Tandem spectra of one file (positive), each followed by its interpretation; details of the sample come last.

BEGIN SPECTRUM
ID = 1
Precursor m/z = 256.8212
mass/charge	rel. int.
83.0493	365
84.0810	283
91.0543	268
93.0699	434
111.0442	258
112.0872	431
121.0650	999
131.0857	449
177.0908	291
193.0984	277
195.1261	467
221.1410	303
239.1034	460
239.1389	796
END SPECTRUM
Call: Likely inorganic or metal-containing ion. This scan alone may not settle the call. Confidence 0.78. Retention 0.7 min.

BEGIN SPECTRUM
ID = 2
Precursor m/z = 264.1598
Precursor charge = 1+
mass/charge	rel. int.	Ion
144.0656	49	C6H10NO3+ loss of C9H12
160.1121	17	C11H14N+ loss of C4H8O3
176.1067	11	C11H14NO+ loss of C4H8O2
190.1229	10	C12H16NO+ loss of C3H6O2
200.1068	11	C13H14NO+ loss of C2H8O2
202.1231	12	C13H16NO+ loss of C2H6O2
204.1017	13	C12H14NO2+ loss of C3H8O
218.1177	32	C13H16NO2+ loss of C2H6O
220.1344	15
228.1019	13
246.1118	88
246.1506	28
247.1098	9
264.1596	999	C15H22NO3+ (precursor)
END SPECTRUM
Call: Composition C15H22NO3+; not identified further. Confidence 0.95. Retention 0.7 min.

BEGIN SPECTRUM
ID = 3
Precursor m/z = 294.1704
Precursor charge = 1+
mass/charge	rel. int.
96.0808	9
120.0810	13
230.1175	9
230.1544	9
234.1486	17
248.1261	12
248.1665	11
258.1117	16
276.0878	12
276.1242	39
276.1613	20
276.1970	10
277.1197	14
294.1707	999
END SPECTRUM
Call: Composition C16H24NO4+; not identified further. This scan alone may not settle the call. Retention 0.7 min.

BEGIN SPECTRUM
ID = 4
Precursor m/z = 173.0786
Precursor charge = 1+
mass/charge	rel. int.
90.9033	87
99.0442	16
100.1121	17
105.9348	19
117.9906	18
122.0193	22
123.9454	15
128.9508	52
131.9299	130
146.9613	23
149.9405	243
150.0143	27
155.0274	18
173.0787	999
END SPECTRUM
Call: Likely inorganic or metal-containing ion. This scan alone may not settle the call. Confidence 0.78. Retention 0.7 min.

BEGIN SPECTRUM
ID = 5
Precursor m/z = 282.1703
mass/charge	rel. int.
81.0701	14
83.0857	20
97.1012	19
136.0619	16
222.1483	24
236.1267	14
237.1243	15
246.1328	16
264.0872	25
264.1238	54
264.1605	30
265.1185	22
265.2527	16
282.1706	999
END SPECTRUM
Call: Best ion formula, uncertain: C15H24NO4+. Retention 0.7 min.

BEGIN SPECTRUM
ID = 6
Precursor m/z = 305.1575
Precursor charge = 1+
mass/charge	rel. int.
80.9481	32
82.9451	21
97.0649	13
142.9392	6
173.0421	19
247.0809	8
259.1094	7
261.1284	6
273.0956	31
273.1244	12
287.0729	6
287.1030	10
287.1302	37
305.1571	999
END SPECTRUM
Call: Composition C12H26NaO7+; not identified further. This scan alone may not settle the call. Retention 0.7 min.

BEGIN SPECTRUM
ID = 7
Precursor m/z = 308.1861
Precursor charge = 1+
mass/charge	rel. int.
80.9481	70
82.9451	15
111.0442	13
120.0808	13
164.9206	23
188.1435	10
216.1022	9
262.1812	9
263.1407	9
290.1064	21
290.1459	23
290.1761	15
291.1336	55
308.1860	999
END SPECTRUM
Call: Composition C17H26NO4+; not identified further. This scan alone may not settle the call. Retention 0.7 min.

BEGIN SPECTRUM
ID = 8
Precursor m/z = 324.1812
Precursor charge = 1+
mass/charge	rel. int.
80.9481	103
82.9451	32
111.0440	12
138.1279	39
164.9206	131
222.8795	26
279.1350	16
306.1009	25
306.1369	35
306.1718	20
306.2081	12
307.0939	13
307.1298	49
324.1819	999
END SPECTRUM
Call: Best ion formula, uncertain: C17H26NO5+. This scan alone may not settle the call. Retention 0.7 min.

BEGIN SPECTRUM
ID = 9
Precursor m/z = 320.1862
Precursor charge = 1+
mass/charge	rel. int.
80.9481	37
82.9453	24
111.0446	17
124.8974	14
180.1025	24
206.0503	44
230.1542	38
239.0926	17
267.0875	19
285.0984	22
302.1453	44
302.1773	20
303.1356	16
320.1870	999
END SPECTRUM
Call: Best ion formula, uncertain: C18H26NO4+. This scan alone may not settle the call. Retention 0.8 min.

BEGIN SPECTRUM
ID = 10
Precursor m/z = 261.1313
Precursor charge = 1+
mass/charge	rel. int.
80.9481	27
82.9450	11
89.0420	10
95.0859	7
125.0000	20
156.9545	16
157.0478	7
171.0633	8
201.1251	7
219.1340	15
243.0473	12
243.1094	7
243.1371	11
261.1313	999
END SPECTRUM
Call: Best ion formula, uncertain: C10H22NaO6+. This scan alone may not settle the call. Retention 0.8 min.

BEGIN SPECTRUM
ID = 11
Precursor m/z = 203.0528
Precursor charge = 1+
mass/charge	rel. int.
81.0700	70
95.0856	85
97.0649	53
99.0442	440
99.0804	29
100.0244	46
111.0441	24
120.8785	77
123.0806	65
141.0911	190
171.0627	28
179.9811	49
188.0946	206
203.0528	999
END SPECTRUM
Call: Best ion formula, uncertain: C6H12NaO6+. Retention 0.8 min.

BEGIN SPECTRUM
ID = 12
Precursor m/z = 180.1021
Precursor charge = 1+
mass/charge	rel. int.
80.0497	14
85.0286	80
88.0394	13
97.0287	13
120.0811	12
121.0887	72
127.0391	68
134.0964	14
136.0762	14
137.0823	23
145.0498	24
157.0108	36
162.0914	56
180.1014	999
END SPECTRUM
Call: Mass differences fit H2O to 162.0914, CH2O2 to 134.0964, C2H4O2 to 120.0811. By mass alone: 137.0823 C6H9N4+, 136.0762 C8H10NO+, 134.0964 C9H12N+, 120.0811 C8H10N+, 97.0287 C5H5O2+, 88.0394 C3H6NO2+, 85.0286 C4H5O2+, 80.0497 C5H6N+. No confident formula. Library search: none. Retention 0.8 min.

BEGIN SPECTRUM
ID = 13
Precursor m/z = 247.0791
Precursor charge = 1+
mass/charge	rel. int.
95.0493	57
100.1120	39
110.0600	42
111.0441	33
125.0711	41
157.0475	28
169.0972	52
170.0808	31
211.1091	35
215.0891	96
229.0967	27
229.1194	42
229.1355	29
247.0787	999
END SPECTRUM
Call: By mass alone: 125.0711 C6H9N2O+, 111.0441 C6H7O2+, 110.0600 C6H8NO+, 95.0493 C6H7O+. No confident formula. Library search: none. Retention 0.8 min.

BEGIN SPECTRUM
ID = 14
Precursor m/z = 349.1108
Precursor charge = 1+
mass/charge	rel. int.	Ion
82.0656	12
110.0599	14
111.0443	14	C6H7O2+
121.0648	13	C8H9O+
203.0527	107	C6H12NaO6+ loss of C6H10O4
217.0689	25	C7H14NaO6+ loss of C5H8O4
259.0791	33	C9H16NaO7+ loss of C3H6O3
305.1506	17
317.1142	15
331.0961	37
331.1271	39
331.1638	21
332.1172	15
349.1101	999	C12H22NaO10+ (precursor)
END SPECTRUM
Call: Best ion formula, uncertain: C12H22NaO10+. This scan alone may not settle the call. Confidence 0.83. Retention 0.8 min.
Structure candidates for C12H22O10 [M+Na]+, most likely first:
Neohesperidose, CC1OC(OC2C(O)OC(CO)C(O)C2O)C(O)C(O)C1O 15%
Robinose, CC1OC(OCC2OC(O)C(O)C(O)C2O)C(O)C(O)C1O 4%
beta-Glcp-(1->3)-Fucp, CC1OC(O)C(O)C(OC2OC(CO)C(O)C(O)C2O)C1O 3%
not listed 78%

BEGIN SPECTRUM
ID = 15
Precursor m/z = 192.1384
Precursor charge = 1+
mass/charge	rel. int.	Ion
91.0543	12
100.0758	25	C5H10NO+ loss of C7H8
114.0550	13
119.0493	393	C8H7O+ loss of C4H11N
128.0706	27
132.0657	19
146.0603	12
156.0654	16
164.1069	17	C10H14NO+ loss of C2H4
169.0459	14
174.0913	23
174.1125	13
174.1278	22	C12H16N+ loss of H2O
192.1384	999	C12H18NO+ (precursor)
END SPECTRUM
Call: Composition C12H18NO+; not identified further. This scan alone may not settle the call. Confidence 0.97. Retention 0.8 min.

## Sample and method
Source given for the study: environmental samples
MS platform: Q Exactive
Study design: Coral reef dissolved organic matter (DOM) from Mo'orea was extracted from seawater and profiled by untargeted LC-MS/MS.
Material: seawater DOM (PPL extract)
Setting: coral reef, Mo'orea
Method: Q Exactive LC-MS/MS, PPL extract
Title: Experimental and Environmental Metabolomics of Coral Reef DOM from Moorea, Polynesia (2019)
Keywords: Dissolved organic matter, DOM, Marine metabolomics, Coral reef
